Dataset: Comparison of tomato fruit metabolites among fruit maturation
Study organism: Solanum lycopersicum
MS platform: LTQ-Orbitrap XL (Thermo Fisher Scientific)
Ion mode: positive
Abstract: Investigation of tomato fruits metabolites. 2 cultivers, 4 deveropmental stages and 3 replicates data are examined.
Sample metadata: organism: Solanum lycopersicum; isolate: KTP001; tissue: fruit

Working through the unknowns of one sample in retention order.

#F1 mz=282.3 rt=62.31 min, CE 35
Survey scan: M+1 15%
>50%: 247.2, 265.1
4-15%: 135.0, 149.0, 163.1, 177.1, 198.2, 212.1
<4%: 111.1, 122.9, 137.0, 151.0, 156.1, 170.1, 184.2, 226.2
Best ion formula, uncertain: C18H36NO+. This spectrum alone may not be enough to confirm it.

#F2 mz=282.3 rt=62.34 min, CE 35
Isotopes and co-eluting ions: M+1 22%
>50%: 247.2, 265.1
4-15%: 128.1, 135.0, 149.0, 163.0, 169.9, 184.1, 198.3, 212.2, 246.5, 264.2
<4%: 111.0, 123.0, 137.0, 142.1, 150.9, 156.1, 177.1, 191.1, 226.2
Best ion formula, uncertain: C18H36NO+. This spectrum alone may not be enough to confirm it.

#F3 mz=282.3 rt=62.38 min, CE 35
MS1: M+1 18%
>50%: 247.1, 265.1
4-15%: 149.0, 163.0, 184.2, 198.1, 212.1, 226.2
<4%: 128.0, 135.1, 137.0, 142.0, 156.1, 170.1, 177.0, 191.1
Best ion formula, uncertain: C18H36NO+. This spectrum alone may not be enough to confirm it.

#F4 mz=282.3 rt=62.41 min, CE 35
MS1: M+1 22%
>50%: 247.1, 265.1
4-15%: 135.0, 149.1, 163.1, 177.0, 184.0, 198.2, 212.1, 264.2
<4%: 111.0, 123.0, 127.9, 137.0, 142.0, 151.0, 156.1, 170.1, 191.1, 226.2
Best ion formula, uncertain: C18H36NO+. This spectrum alone may not be enough to confirm it.

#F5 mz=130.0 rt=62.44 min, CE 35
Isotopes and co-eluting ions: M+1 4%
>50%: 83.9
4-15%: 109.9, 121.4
Best ion formula, uncertain: C5H8NO3+. This spectrum alone may not be enough to confirm it.

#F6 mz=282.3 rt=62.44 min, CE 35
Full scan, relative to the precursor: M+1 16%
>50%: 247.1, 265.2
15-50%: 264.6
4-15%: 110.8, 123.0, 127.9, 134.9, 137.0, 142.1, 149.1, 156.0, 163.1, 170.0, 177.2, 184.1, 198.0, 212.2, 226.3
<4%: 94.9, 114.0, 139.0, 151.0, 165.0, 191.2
Best ion formula, uncertain: C18H36NO+. This spectrum alone may not be enough to confirm it.

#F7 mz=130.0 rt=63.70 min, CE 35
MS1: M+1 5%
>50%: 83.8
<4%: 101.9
Best ion formula, uncertain: C5H8NO3+. This spectrum alone may not be enough to confirm it.

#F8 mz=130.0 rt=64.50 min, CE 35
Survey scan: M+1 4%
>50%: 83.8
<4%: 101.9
Best ion formula, uncertain: C5H8NO3+. This spectrum alone may not be enough to confirm it.

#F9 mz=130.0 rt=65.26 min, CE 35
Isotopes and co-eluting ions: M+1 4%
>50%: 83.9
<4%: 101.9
Best ion formula, uncertain: C5H8NO3+. This spectrum alone may not be enough to confirm it.

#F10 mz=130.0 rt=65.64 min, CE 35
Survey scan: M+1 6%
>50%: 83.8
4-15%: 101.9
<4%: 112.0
Best ion formula, uncertain: C5H8NO3+. This spectrum alone may not be enough to confirm it.

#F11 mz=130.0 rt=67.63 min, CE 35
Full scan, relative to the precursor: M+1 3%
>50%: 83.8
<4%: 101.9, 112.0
Best ion formula, uncertain: C5H8NO3+. This spectrum alone may not be enough to confirm it.

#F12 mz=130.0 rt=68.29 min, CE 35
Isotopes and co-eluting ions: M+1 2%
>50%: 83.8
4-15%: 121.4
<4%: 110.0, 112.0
Best ion formula, uncertain: C5H8NO3+. This spectrum alone may not be enough to confirm it.

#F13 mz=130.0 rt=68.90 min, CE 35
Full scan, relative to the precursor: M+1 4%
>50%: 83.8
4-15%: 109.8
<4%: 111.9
Best ion formula, uncertain: C5H8NO3+. This spectrum alone may not be enough to confirm it.

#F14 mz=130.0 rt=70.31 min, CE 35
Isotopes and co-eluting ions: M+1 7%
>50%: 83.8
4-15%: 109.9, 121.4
Best ion formula, uncertain: C5H8NO3+. This spectrum alone may not be enough to confirm it.

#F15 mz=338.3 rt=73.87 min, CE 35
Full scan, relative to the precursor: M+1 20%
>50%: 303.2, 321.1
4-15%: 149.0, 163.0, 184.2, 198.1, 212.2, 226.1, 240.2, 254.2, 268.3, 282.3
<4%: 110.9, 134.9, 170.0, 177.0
Best ion formula, uncertain: C22H44NO+. This spectrum alone may not be enough to confirm it.

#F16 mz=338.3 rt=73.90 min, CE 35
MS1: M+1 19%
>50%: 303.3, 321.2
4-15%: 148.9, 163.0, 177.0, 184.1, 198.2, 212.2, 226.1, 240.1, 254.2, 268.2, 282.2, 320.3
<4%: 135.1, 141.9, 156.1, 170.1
Best ion formula, uncertain: C22H44NO+. This spectrum alone may not be enough to confirm it.
